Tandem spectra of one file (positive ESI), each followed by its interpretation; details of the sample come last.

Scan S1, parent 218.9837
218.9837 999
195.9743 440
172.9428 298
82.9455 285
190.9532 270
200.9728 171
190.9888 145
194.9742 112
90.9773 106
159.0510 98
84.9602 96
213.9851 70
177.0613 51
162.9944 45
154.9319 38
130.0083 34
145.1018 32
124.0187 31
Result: Reads as inorganic or metal-containing ion. tR 33 s.

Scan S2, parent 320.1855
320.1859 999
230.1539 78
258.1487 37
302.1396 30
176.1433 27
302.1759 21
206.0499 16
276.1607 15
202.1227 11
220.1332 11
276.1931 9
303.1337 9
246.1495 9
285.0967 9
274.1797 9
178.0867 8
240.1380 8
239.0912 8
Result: Ion formula probably C18H26NO4+. tR 40 s.
Annotated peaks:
176.1433: C12H18N+
178.0867: C10H12NO2+
202.1227: C13H16NO+
220.1332: C13H18NO2+
230.1539: C15H20NO+
240.1380: C16H18NO+
246.1495: C15H20NO2+
258.1487: C16H20NO2+
276.1607: C16H22NO3+
302.1759: C18H24NO3+
320.1859: C18H26NO4+ precursor

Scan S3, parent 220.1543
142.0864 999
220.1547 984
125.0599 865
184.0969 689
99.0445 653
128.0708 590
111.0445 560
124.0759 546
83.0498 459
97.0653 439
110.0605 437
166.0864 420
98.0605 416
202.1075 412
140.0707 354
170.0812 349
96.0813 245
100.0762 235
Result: Ion C10H22NO4+, likely [M+H]+ of C10H21NO4; structure open. tR 47 s.
Annotated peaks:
83.0498: C5H7O+
96.0813: C6H10N+
97.0653: C6H9O+
98.0605: C5H8NO+
99.0445: C5H7O2+
100.0762: C5H10NO+
110.0605: C6H8NO+
111.0445: C6H7O2+
124.0759: C7H10NO+
125.0599: C7H9O2+
140.0707: C7H10NO2+
142.0864: C7H12NO2+
220.1547: C10H22NO4+ precursor

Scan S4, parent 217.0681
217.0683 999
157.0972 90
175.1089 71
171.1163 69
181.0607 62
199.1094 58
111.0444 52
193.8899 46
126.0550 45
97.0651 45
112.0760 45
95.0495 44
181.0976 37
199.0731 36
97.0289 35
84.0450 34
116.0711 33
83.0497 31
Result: Ion formula probably C7H14NaO6+. This scan alone may not settle the call. tR 44 s.

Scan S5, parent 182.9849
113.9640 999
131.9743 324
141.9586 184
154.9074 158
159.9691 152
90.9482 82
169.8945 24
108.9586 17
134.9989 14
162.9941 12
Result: Reads as inorganic or metal-containing ion. tR 33 s.

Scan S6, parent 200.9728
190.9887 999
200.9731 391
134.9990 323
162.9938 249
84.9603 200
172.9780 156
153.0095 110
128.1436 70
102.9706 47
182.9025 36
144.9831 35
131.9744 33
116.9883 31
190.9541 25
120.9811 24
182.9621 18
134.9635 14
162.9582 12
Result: Reads as calcium adduct ion (CaC8H3NO3+). tR 32 s.

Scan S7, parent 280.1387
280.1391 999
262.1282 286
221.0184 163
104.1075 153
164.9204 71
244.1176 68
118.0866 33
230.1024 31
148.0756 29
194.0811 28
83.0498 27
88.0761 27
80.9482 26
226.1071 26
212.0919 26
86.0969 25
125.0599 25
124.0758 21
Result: Ion formula probably C11H22NO7+. tR 35 s.
Annotated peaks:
83.0498: C5H7O+
86.0969: C5H12N+
88.0761: C4H10NO+
104.1075: C5H14NO+
118.0866: C5H12NO2+
124.0758: C7H10NO+
125.0599: C7H9O2+
148.0756: C9H10NO+
194.0811: C10H12NO3+
212.0919: C10H14NO4+
226.1071: C11H16NO4+
230.1024: C10H16NO5+
244.1176: C11H18NO5+
262.1282: C11H20NO6+
280.1391: C11H22NO7+ precursor
Structure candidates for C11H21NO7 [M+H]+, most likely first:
0.14 CC(=O)NC1C(O)CC(C)(O)OC1C(O)C(O)CO
0.86 other

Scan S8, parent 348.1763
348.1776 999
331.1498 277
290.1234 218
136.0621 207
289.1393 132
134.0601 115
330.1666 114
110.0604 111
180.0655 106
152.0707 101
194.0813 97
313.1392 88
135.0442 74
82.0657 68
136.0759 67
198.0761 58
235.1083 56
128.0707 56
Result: Ion formula probably C14H26N3O7+. This scan alone may not settle the call. tR 50 s.
Annotated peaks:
82.0657: C5H8N+
110.0604: C6H8NO+
128.0707: C6H10NO2+
134.0601: C8H8NO+
135.0442: C8H7O2+
136.0759: C8H10NO+
152.0707: C8H10NO2+
180.0655: C9H10NO3+
198.0761: C9H12NO4+
235.1083: C12H15N2O3+
289.1393: C12H21N2O6+
290.1234: C12H20NO7+
330.1666: C14H24N3O6+
331.1498: C14H23N2O7+
348.1776: C14H26N3O7+ precursor

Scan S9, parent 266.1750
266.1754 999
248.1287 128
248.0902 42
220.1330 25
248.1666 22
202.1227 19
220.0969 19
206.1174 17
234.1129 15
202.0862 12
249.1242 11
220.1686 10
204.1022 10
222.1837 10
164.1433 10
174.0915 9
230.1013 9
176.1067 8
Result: Ion formula probably C15H24NO3+. tR 39 s.

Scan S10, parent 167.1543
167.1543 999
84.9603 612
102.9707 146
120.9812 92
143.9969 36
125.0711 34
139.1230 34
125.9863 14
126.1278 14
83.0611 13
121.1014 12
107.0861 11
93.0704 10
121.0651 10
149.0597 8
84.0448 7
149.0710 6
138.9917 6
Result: Reads as inorganic or metal-containing ion. This scan alone may not settle the call. tR 30 s.

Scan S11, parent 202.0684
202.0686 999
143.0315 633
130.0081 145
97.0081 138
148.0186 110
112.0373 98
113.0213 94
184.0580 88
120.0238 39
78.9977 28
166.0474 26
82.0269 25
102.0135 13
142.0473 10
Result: [M+Na]+ of C6H13NO5; best candidate, uncertain: Glucosamine, NC1C(O)OC(CO)C(O)C1O. Likely class: Organooxygen compounds. tR 34 s.
Annotated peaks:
82.0269: C2H5NNaO+
112.0373: C3H7NNaO2+
113.0213: C3H6NaO3+
143.0315: C4H8NaO4+
184.0580: C6H11NNaO4+
202.0686: C6H13NNaO5+ precursor
Structure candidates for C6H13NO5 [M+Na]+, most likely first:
0.59 Glucosamine, NC1C(O)OC(CO)C(O)C1O
0.10 2-amino-3,4,5,6-tetrahydroxyhexanal, NC(C=O)C(O)C(O)C(O)CO
0.31 other

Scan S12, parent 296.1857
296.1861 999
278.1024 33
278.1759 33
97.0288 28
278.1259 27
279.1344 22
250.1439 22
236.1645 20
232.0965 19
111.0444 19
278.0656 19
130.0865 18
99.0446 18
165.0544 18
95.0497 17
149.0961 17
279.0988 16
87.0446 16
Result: Ion formula C16H26NO4+; adduct and structure open. tR 41 s.
Annotated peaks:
87.0446: C4H7O2+
95.0497: C6H7O+
97.0288: C5H5O2+
99.0446: C5H7O2+
111.0444: C6H7O2+
130.0865: C6H12NO2+
149.0961: C10H13O+
165.0544: C9H9O3+
236.1645: C14H22NO2+
250.1439: C14H20NO3+
278.1759: C16H24NO3+
296.1861: C16H26NO4+ precursor

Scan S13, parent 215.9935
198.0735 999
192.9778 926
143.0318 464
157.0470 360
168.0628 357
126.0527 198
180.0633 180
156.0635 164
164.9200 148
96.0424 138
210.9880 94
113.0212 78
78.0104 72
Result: Reads as inorganic or metal-containing ion. This scan alone may not settle the call. tR 34 s.

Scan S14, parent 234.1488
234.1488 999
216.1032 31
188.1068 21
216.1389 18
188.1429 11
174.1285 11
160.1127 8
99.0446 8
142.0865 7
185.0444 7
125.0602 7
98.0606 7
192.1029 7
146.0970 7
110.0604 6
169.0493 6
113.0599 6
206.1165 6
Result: Ion formula C14H20NO2+; adduct and structure open. tR 40 s.
Annotated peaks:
98.0606: C5H8NO+
99.0446: C5H7O2+
110.0604: C6H8NO+
113.0599: C6H9O2+
125.0602: C7H9O2+
142.0865: C7H12NO2+
146.0970: C10H12N+
160.1127: C11H14N+
174.1285: C12H16N+
188.1068: C12H14NO+
188.1429: C13H18N+
192.1029: C11H14NO2+
216.1389: C14H18NO+
234.1488: C14H20NO2+ precursor

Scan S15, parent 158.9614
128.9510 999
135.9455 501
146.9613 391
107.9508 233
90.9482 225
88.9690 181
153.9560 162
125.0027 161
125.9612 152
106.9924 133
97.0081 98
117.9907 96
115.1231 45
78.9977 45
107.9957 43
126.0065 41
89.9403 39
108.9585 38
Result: Reads as inorganic or metal-containing ion. tR 30 s.

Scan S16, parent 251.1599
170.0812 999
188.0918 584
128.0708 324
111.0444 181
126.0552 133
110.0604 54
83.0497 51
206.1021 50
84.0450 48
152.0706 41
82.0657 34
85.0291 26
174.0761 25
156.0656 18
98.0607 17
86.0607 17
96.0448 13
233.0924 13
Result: Ion C10H23N2O5+, likely [M+NH4]+ of C10H19NO5; structure open. Likely class: Organooxygen compounds. tR 46 s.
Annotated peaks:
83.0497: C5H7O+
84.0450: C4H6NO+
110.0604: C6H8NO+
111.0444: C6H7O2+
126.0552: C6H8NO2+
128.0708: C6H10NO2+
152.0706: C8H10NO2+
170.0812: C8H12NO3+
188.0918: C8H14NO4+
206.1021: C8H16NO5+

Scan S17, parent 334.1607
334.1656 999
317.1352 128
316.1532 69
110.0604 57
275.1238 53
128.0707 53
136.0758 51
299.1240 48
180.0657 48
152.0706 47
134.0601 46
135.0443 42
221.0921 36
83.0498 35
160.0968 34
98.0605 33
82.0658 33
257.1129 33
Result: Neutral losses: NH3 to 317.1352, H2O + NH3 to 299.1240. Small ions: 160.0968 C7H14NO3+, 152.0706 C8H10NO2+, 136.0758 C8H10NO+, 134.0601 C8H8NO+, 128.0707 C6H10NO2+, 110.0604 C6H8NO+, 98.0605 C5H8NO+, 83.0498 C5H7O+, 82.0658 C5H8N+. Commonly read as 136.0758 (tyrosine immonium), though other structures fit. tR 36 s.

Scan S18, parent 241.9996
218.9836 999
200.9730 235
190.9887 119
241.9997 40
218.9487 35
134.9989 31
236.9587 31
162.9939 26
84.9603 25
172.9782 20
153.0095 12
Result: Reads as inorganic or metal-containing ion. tR 33 s.

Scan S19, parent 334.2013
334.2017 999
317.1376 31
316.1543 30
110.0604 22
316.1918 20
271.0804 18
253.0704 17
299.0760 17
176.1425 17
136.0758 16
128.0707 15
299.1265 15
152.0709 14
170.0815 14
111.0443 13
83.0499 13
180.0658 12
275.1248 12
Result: Ion C19H28NO4+, likely [M+H]+ of C19H27NO4; structure open. This scan alone may not settle the call. tR 42 s.
Annotated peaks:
83.0499: C5H7O+
110.0604: C6H8NO+
111.0443: C6H7O2+
128.0707: C6H10NO2+
136.0758: C8H10NO+
152.0709: C8H10NO2+
170.0815: C8H12NO3+
180.0658: C9H10NO3+
316.1918: C19H26NO3+
334.2017: C19H28NO4+ precursor

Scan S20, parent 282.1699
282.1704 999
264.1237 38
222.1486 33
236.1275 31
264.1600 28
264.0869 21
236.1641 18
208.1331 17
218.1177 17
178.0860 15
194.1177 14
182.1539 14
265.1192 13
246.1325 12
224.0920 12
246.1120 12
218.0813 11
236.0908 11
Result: Ion C15H24NO4+, likely [M+H]+ of C15H23NO4; structure open. tR 39 s.
Annotated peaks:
178.0860: C10H12NO2+
182.1539: C11H20NO+
194.1177: C11H16NO2+
208.1331: C12H18NO2+
218.1177: C13H16NO2+
222.1486: C13H20NO2+
224.0920: C11H14NO4+
264.1600: C15H22NO3+
282.1704: C15H24NO4+ precursor

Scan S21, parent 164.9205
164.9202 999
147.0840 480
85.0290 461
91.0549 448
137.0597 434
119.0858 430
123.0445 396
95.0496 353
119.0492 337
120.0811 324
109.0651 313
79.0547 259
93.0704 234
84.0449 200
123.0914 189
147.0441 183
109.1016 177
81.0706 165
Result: No annotation. tR 36 s.

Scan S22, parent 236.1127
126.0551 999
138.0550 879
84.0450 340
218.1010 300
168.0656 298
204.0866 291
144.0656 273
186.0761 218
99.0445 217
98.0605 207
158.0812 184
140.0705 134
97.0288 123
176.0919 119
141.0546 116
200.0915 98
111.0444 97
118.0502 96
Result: Likely Methyl 2-acetamido-2-deoxy-glucopyranoside, COC1OC(CO)C(O)C(O)C1NC(C)=O or a close isomer (C9H17NO6, [M+H]+). Likely class: Organooxygen compounds. tR 52 s.
Annotated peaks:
84.0450: C4H6NO+
97.0288: C5H5O2+
98.0605: C5H8NO+
99.0445: C5H7O2+
111.0444: C6H7O2+
118.0502: C4H8NO3+
126.0551: C6H8NO2+
138.0550: C7H8NO2+
140.0705: C7H10NO2+
141.0546: C7H9O3+
144.0656: C6H10NO3+
158.0812: C7H12NO3+
168.0656: C8H10NO3+
176.0919: C7H14NO4+
186.0761: C8H12NO4+
200.0915: C9H14NO4+
204.0866: C8H14NO5+

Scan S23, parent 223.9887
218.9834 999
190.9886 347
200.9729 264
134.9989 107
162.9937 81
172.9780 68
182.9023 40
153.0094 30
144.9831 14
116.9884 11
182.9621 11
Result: Reads as metal adduct ion. tR 32 s.

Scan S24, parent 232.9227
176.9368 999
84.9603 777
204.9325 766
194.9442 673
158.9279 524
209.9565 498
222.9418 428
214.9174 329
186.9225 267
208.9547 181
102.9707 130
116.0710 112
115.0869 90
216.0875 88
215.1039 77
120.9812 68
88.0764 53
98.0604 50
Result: Reads as inorganic or metal-containing ion. tR 32 s.

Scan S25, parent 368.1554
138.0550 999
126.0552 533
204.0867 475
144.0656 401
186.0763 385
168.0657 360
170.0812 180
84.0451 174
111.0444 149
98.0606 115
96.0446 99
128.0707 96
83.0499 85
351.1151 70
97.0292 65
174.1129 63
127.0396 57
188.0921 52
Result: Tentatively CC(=O)NC1C(OC2OC(C)C(O)C(O)C2O)OC(CO)C(O)C1O or a related isomer (C14H25NO10, [M+H]+). tR 46 s.
Annotated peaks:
83.0499: C5H7O+
84.0451: C4H6NO+
96.0446: C5H6NO+
97.0292: C5H5O2+
98.0606: C5H8NO+
111.0444: C6H7O2+
126.0552: C6H8NO2+
127.0396: C6H7O3+
128.0707: C6H10NO2+
138.0550: C7H8NO2+
144.0656: C6H10NO3+
168.0657: C8H10NO3+
170.0812: C8H12NO3+
174.1129: C8H16NO3+
186.0763: C8H12NO4+
188.0921: C8H14NO4+
204.0867: C8H14NO5+

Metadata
Source given for the study: environmental samples
Instrument: Q Exactive
Preparation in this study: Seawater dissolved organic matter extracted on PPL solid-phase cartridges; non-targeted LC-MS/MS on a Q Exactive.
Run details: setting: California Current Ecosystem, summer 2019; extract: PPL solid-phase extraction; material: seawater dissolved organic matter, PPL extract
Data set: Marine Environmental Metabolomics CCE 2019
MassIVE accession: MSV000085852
